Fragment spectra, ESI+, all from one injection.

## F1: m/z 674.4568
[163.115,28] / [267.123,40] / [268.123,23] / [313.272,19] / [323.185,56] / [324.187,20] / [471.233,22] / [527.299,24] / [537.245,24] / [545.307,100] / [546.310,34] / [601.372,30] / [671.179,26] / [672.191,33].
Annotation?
Best ion formula, uncertain: C39H64NO8+. A better scan would help confirm this. Confidence 0.69. Observed at 9.7 min.
Assigned peaks: 601.372 C35H53O8+ (loss of C4H11N) | 545.307 C31H45O8+ | 323.185 C18H27O5+ | 313.272 C19H37O3+ | 267.123 C14H19O5+

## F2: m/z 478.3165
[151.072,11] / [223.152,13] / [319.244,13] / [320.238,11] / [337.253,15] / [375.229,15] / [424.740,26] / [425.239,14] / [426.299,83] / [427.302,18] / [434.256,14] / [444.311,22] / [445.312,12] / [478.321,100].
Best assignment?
Best ion formula, uncertain: C27H44NO6+. Observed at 4.4 min.

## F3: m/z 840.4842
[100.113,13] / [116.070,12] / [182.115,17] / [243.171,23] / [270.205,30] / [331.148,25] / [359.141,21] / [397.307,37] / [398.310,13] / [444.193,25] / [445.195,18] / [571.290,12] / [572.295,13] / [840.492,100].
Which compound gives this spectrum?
Tentatively Apratoxin A, CCC(C)C1C(=O)N2CCCC2C(=O)OC(C(C)(C)C)CC(C)CC(O)C(C)C2=NC(C=C(C)C(=O)NC(Cc3ccc(OC)cc3)C(=O)N(C)C(C)C(=O)N1C)CS2 or a related isomer (C45H69N5O8S, [M+H]+). Confidence 0.69. Observed at 7.9 min.
Chance of each structure for C45H69N5O8S [M+H]+: Apratoxin A, CCC(C)C1C(=O)N2CCCC2C(=O)OC(C(C)(C)C)CC(C)CC(O)C(C)C2=NC(C=C(C)C(=O)NC(Cc3ccc(OC)cc3)C(=O)N(C)C(C)C(=O)N1C)CS2, p=0.69 | none of these, p=0.31
Assigned peaks: 840.492 precursor | 270.205 C15H28NO3+ | 243.171 C12H23N2O3+ | 182.115 C5H16N3O4+ | 116.070 C5H10NO2+ | 100.113 C6H14N+

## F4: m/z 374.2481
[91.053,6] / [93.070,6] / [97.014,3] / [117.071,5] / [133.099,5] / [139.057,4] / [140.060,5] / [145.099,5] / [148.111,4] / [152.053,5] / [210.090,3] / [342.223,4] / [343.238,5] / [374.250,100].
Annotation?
Ion C23H36NOS+, likely [M+H]+ of C23H35NOS; structure open. Confidence 0.88. Observed at 6.6 min.
Chance of each structure for C23H35NOS [M+H]+: Curacin A, C=CCC(CCC(C)=CC=CCCC=CC1CSC(C2CC2C)=N1)OC, p=0.46 | C=CCCC1=NC(C=CCCC=CC=C(C)CCC(CC=C)OC)CS1, p=0.12 | none of these, p=0.42
Assigned peaks: 374.250 precursor | 342.223 C22H32NS+ (loss of CH4O) | 152.053 C8H10NS+ | 148.111 C10H14N+ | 139.057 C8H11S+ | 93.070 C7H9+ | 91.053 C7H7+

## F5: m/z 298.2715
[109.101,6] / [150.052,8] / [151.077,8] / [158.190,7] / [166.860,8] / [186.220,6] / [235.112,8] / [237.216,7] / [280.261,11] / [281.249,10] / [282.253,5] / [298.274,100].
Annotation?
Best ion formula, uncertain: C18H36NO2+. Confidence 0.86. Observed at 7.5 min.
Assigned peaks: 298.274 precursor | 281.249 C18H33O2+ (loss of NH3) | 280.261 C18H34NO+ (loss of H2O) | 186.220 C12H28N+ | 158.190 C10H24N+ | 109.101 C8H13+

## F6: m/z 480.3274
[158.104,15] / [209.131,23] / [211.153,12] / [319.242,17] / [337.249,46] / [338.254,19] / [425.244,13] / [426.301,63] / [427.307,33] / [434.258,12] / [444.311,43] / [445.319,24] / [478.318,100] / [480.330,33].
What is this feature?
Best ion formula, uncertain: C27H46NO6+. Likely class: Steroids and steroid derivatives. Confidence 0.58. Observed at 4.4 min.
Assigned peaks: 480.330 precursor | 444.311 C27H42NO4+ (loss of 2 H2O) | 427.307 C24H43O6+ (loss of C3H3N) | 426.301 C27H40NO3+ (loss of 3 H2O) | 337.249 C24H33O+ | 319.242 C24H31+ | 209.131 C16H17+

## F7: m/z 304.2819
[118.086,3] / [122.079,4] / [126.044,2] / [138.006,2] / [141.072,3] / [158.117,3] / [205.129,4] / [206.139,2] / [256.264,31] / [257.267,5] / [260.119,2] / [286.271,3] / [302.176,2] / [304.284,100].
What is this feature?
Best ion formula, uncertain: C17H38NO3+. A better scan would help confirm this. Confidence 0.79. Observed at 4.8 min.
Chance of each structure for C17H37NO3 [M+H]+: N,N-bis(2-hydroxyethyl)tridecan-1-amine oxide, CCCCCCCCCCCCC[N+]([O-])(CCO)CCO, p=0.48 | none of these, p=0.52
Assigned peaks: 304.284 precursor | 286.271 C17H36NO2+ (loss of H2O) | 256.264 C16H34NO+ (loss of CH4O2) | 158.117 C8H16NO2+ | 118.086 C5H12NO2+

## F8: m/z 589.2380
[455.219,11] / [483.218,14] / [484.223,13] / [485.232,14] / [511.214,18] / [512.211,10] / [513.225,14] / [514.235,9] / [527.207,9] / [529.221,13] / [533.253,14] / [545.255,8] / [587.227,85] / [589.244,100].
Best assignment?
Best ion formula, uncertain: C35H33N4O5+. Observed at 10.1 min.

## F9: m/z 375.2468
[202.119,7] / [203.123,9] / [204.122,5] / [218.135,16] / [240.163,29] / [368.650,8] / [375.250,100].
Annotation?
Best ion formula, uncertain: C21H36NaO4+. This ion alone may not settle the call. Observed at 7.9 min.

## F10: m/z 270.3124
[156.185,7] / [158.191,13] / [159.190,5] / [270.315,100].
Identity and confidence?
[M]+ of C18H40N; best candidate, uncertain: Dimethyldioctylammonium, CCCCCCCC[N+](C)(C)CCCCCCCC. Likely class: Organonitrogen compounds. Confidence 0.61. Observed at 5.4 min.
Chance of each structure for C18H40N [M]+: Dimethyldioctylammonium, CCCCCCCC[N+](C)(C)CCCCCCCC, p=0.61 | none of these, p=0.39
Assigned peaks: 270.315 precursor | 158.191 C10H24N+

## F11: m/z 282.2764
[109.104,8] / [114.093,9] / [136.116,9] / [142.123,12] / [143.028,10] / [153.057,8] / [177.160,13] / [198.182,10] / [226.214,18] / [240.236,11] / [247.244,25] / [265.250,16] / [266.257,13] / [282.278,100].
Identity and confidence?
Ion C18H36NO+, likely [M+H]+ of C18H35NO; structure open. Observed at 9.4 min.

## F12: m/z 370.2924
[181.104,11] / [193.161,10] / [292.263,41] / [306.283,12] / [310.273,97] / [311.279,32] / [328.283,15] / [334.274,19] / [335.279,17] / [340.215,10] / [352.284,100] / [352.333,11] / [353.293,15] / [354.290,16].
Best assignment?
Best ion formula, uncertain: C21H40NO4+. Confidence 0.55. Observed at 6.6 min.
Assigned peaks: 352.284 C21H38NO3+ (loss of H2O) | 334.274 C21H36NO2+ (loss of 2 H2O) | 328.283 C19H38NO3+ (loss of C2H2O) | 310.273 C19H36NO2+ (loss of C2H4O2) | 306.283 C20H36NO+ (loss of CH2O2 + H2O) | 292.263 C19H34NO+ (loss of C2H6O3) | 193.161 C13H21O+

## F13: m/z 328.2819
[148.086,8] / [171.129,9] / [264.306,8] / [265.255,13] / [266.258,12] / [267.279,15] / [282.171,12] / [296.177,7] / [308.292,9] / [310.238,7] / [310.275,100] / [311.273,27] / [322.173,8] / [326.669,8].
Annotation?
Best ion formula, uncertain: C19H38NO3+. Confidence 0.55. Observed at 6.5 min.
Assigned peaks: 310.275 C19H36NO2+ (loss of H2O) | 265.255 C18H33O+ (loss of CH5NO2)

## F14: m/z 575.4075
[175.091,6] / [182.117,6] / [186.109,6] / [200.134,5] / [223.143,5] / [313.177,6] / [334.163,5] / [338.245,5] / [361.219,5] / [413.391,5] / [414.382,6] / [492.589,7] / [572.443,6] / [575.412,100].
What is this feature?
Best ion formula, uncertain: C36H56NaO4+. This ion alone may not settle the call. Observed at 8.6 min.

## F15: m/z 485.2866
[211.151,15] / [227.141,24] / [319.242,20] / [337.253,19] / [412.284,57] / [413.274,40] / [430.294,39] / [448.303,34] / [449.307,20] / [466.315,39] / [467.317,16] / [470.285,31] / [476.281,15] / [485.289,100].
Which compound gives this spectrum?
Best ion formula, uncertain: C27H42NaO6+. This ion alone may not settle the call. Much of the strong signal is not assigned to this ion. Observed at 4.2 min.

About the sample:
Source: Cyanobacteria
MS platform: maXis
Preparation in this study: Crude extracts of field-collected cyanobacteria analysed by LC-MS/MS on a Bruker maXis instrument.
Method: maXis LC-MS/MS
Material: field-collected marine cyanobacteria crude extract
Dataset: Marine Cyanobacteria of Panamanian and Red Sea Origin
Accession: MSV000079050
